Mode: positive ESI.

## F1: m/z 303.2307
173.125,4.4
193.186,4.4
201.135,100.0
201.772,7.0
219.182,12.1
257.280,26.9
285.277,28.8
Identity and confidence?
Ion formula probably C20H31O2+. This scan alone may not settle the call. Much of the strong signal is not assigned to this ion. Eluted at 22.3 min.

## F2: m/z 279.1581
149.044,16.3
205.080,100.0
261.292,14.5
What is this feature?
Ion formula C16H23O4+; adduct and structure open. This scan alone may not settle the call. Much of the strong signal is not assigned to this ion. Eluted at 22.0 min.

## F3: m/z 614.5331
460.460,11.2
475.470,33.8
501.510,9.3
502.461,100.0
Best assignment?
Likely inorganic or metal-containing ion. This scan alone may not settle the call. Eluted at 21.9 min.

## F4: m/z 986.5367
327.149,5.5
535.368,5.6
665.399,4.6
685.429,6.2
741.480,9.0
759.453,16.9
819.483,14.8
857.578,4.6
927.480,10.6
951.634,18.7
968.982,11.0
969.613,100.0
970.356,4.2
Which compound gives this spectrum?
Ion formula probably C60H76NO11+. This scan alone may not settle the call. Much of the strong signal is not assigned to this ion. Eluted at 22.2 min.

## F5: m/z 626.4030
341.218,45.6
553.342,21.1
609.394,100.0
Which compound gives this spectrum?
Ion formula C37H56NO7+; adduct and structure open. This scan alone may not settle the call. Much of the strong signal is not assigned to this ion. Eluted at 21.9 min.

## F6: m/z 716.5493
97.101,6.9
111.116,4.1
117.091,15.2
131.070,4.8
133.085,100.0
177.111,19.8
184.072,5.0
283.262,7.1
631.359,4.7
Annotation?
[M+NH4]+ of C36H74O12; a weak lead is CCCCCCCCCCCCCCOCCOCCOCCOCCOCCOCCOCCOCCOCCOCCOCCO or something close to it. Likely class: Organooxygen compounds. Eluted at 21.9 min.
Candidates for C36H74O12 [M+NH4]+, with the chance of each: CCCCCCCCCCCCCCOCCOCCOCCOCCOCCOCCOCCOCCOCCOCCOCCO, p=0.44 | none of these, p=0.56
Peak formulas, by exact mass: 283.262: C18H35O2+ | 177.111: C8H17O4+ | 133.085: C6H13O3+ | 131.070: C6H11O3+ | 117.091: C6H13O2+ | 111.116: C8H15+ | 97.101: C7H13+

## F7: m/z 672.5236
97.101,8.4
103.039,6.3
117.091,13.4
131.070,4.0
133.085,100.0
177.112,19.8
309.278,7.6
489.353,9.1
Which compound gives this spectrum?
[M+NH4]+ of C34H70O11; a weak lead is CCCCCCCCCCCCCCOCCOCCOCCOCCOCCOCCOCCOCCOCCOCCO or something close to it. Likely class: Organooxygen compounds. Eluted at 22.2 min.
Candidates for C34H70O11 [M+NH4]+, with the chance of each: CCCCCCCCCCCCCCOCCOCCOCCOCCOCCOCCOCCOCCOCCOCCO, p=0.31 | none of these, p=0.69
Peak formulas, by exact mass: 309.278: C20H37O2+ | 177.112: C8H17O4+ | 133.085: C6H13O3+ | 131.070: C6H11O3+ | 117.091: C6H13O2+ | 103.039: C4H7O3+ | 97.101: C7H13+

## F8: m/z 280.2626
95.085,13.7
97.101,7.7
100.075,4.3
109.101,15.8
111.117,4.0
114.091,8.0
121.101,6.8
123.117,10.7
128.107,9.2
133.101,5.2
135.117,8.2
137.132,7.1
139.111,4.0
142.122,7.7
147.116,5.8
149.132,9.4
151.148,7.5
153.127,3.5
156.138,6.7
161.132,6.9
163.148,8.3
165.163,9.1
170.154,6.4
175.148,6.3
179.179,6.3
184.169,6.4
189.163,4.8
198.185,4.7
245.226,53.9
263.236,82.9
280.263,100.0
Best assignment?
Likely the lipid FA 18:2 amide (C18H33NO, [M+H]+). Eluted at 22.0 min.
Peak formulas, by exact mass: 280.263: precursor | 263.236: C18H31O+ (NH3 lost) | 245.226: C18H29+ (H2O + NH3 lost) | 198.185: C12H24NO+ (C6H10 lost) | 184.169: C11H22NO+ (C7H12 lost) | 179.179: C13H23+ | 170.154: C10H20NO+ | 165.163: C12H21+ | 163.148: C12H19+ | 156.138: C9H18NO+ | 153.127: C10H17O+ | 151.148: C11H19+ | 149.132: C11H17+ | 147.116: C11H15+ | 142.122: C8H16NO+ | 139.111: C9H15O+ | 137.132: C10H17+ | 135.117: C10H15+ | 133.101: C10H13+ | 128.107: C7H14NO+ | 123.117: C9H15+ | 121.101: C9H13+ | 114.091: C6H12NO+ | 111.117: C8H15+ | 109.101: C8H13+ | 100.075: C5H10NO+ | 97.101: C7H13+ | 95.085: C7H11+

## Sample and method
Organism or sample type: Homo sapiens
MS platform: LTQ Orbitrap Velos
Method: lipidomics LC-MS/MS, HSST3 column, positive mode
Time: 0 h
Material: primary lung fibroblasts
Treatment: icMERS-CoV infection
Dataset: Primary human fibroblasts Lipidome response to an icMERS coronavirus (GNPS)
